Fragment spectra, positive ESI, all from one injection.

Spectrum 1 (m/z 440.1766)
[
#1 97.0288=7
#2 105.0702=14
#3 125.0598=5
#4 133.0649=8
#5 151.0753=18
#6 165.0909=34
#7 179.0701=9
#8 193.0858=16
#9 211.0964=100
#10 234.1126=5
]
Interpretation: Fragments: 211.0964 C11H15O4+, 165.0909 C10H13O2+. Ion C17H30NO12+, likely [M+NH4]+ of C17H26O12; structure open. Estimated probability 0.87. Retention 3.1 min.

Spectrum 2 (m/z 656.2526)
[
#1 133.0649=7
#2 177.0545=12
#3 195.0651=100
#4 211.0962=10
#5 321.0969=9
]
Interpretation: Tentative formulas, best first: C28H43NNaO15+ (score 0.33, explains 100%); C23H47NO18P+ (score 0.26, explains 100%); C30H42NO15+ (score 0.11, explains 100%). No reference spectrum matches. Retention 3.1 min.

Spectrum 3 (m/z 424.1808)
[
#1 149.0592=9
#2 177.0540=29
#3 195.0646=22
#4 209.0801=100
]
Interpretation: Fragment formulas: 195.0646 C10H11O4+, 177.0540 C10H9O3+. Ion C17H30NO11+, likely [M+NH4]+ of C17H26O11; structure open. Retention 2.8 min.

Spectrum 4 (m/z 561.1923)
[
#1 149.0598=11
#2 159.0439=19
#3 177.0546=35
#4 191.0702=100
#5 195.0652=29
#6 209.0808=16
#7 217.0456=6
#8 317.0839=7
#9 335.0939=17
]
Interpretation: Best ion formula, uncertain: C23H33N2O14+. This ion alone may not settle the call. Estimated probability 0.69. Retention 2.8 min.

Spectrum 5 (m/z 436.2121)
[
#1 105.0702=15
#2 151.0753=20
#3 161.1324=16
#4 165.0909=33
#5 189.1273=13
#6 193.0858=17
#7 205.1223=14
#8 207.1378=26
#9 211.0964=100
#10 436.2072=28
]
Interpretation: Tentative formulas, best first: C26H30NO5+ (score 0.85, explains 95%); C21H35NNaO5S+ (score 0.10, explains 100%). Assuming C26H30NO5+: fragment formulas: 211.0964 C11H15O4+, 207.1378 C13H19O2+, 165.0909 C10H13O2+, 151.0753 C9H11O2+. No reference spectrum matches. Retention 3.2 min.

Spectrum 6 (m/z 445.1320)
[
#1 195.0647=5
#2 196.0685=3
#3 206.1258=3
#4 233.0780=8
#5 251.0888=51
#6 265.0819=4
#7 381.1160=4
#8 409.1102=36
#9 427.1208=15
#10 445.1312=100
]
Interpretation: Best ion formula, uncertain: C17H26NaO12+. This ion alone may not settle the call. Estimated probability 0.80. Retention 3.1 min.

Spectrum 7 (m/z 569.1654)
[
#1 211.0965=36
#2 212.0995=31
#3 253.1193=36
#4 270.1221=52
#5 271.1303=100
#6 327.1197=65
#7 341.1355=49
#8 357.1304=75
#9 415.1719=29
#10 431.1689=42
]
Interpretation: No confident formula. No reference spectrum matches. Retention 3.0 min.

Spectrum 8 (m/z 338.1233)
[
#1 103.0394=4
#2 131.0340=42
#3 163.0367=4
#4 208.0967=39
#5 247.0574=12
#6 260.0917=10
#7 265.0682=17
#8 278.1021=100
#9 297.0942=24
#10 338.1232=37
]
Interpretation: Neutral losses: C2H4O2 to 278.1021. Assigned ions: 278.1021 C14H16NO5+, 208.0967 C11H14NO3+, 131.0340 C5H7O4+. Best ion formula, uncertain: C16H20NO7+. Estimated probability 0.58. Retention 2.7 min.

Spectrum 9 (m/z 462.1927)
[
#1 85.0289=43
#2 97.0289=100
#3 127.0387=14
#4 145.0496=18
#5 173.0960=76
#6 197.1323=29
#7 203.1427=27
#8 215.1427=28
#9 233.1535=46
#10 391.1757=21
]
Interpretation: By mass alone: 145.0496 C6H9O4+, 127.0387 C6H7O3+, 97.0289 C5H5O2+, 85.0289 C4H5O2+. No confident formula. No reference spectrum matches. Retention 3.2 min.

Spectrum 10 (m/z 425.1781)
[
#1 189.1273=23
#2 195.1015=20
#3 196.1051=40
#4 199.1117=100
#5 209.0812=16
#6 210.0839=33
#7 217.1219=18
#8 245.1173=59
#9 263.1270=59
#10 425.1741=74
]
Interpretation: Neutral losses: C6H10O5 to 263.1270. No confident formula. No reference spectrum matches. Retention 3.1 min.

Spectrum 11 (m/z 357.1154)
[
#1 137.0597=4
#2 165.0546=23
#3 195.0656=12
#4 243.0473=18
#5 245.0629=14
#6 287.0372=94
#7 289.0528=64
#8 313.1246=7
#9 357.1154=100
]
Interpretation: Neutral losses: C5H8 to 289.0528. Assigned ions: 289.0528 C9H14NaO9+, 287.0372 C9H12NaO9+, 243.0473 C8H12NaO7+, 165.0546 C9H9O3+. Ion C14H22NaO9+, likely [M+Na]+ of C14H22O9; structure open. Estimated probability 0.83. Retention 3.0 min.
Possible structures for C14H22O9 [M+Na]+ (probability): C=CC(C)(C)OC1OC(COC(=O)CC(=O)O)C(O)C(O)C1O (in silico): 0.09 | CC(C)=CCOC1OC(COC(=O)CC(=O)O)C(O)C(O)C1O (in silico): 0.03 | other: 0.88

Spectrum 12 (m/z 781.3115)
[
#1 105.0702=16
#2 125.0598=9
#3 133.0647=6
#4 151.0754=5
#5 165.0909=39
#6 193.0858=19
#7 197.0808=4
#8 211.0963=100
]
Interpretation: Best ion formula, uncertain: C34H53O20+. Estimated probability 0.61. Retention 3.2 min.
Possible structures for C34H52O20 [M+H]+ (probability): CC(=O)OC1(C)CC(O)C2C=COC(OC3OC(COC4CC5C(O)CC(C)(OC(C)=O)C5C(OC5OC(CO)C(O)C(O)C5O)O4)C(O)C(O)C3O)C21: 0.17 | CC(=O)OC1(C)CC(O)C2C=COC(OC3OC(CO)C(O)C(OC4CC5C(O)CC(C)(OC(C)=O)C5C(OC5OC(CO)C(O)C(O)C5O)O4)C3O)C21: 0.07 | other: 0.76

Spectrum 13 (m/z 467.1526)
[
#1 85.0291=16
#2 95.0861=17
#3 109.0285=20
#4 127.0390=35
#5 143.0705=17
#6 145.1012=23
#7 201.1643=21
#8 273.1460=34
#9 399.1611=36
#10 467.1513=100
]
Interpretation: Ion C20H28NaO11+, likely [M+Na]+ of C20H28O11; structure open. This ion alone may not settle the call. Estimated probability 0.79. Retention 3.2 min.

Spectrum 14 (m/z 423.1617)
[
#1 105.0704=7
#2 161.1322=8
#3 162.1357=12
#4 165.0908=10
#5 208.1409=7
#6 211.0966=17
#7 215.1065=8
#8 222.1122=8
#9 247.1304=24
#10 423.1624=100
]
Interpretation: Neutral losses: C6H8O6 to 247.1304. Best ion formula, uncertain: C19H28NaO9+. This scan alone may not settle the call. Estimated probability 0.75. Retention 3.1 min.

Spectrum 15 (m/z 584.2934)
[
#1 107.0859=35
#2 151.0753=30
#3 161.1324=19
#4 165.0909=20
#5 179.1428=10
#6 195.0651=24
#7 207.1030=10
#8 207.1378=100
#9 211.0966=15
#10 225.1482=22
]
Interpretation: Best ion formula, uncertain: C25H46NO14+. This scan alone may not settle the call. Estimated probability 0.64. Retention 3.0 min.
Possible structures for C25H42O14 [M+NH4]+ (probability): CC(O)C=CC1C2(C)CC(OC3OC(CO)C(O)C(O)C3O)C(OC3OC(CO)C(O)C(O)C3O)C1(C)CO2: 0.21 | other: 0.79

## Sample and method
Species: Stachytarpheta cayennensis
Acquired on: Q Exactive
Method: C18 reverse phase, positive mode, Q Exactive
Extract: methanol-water (4:1)
Material: plant
Latitude and longitude as deposited: 21.62 N, 158.02 W
Project: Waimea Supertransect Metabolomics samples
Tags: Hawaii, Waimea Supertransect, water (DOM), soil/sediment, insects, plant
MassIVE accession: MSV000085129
